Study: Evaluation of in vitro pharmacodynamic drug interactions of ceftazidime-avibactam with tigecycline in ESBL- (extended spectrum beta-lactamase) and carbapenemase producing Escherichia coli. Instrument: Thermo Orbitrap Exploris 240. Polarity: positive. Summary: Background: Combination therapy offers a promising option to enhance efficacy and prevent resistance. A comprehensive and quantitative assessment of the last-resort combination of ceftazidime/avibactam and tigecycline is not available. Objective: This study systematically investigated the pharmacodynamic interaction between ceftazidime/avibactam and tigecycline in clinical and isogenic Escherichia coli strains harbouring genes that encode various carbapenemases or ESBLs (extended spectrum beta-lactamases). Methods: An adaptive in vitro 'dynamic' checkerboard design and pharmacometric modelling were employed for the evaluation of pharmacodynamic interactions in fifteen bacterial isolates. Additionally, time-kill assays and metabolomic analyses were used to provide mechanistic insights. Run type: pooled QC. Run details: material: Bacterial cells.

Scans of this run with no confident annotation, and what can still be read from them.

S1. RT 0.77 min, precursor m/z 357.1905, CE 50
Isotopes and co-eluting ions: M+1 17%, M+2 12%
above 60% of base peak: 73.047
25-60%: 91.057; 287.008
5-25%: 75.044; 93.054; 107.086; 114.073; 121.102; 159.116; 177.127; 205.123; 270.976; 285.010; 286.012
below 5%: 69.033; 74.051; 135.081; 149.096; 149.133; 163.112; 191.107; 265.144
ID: Ion formula C18H29O7+; adduct and structure open. A better scan would help confirm this. Much of the strong signal is not assigned to this ion.

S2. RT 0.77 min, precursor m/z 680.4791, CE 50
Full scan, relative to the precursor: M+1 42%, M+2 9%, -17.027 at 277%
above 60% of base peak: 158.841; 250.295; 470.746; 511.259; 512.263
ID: Best ion formula, uncertain: C42H67NO4P+. A better scan would help confirm this. Much of the strong signal is not assigned to this ion.

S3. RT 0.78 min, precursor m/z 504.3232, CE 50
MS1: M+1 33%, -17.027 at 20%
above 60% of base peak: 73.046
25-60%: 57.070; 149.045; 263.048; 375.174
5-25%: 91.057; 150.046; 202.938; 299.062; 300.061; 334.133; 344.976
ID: Small ions: 149.045 C6H5N4O+, 57.070 C4H9+.
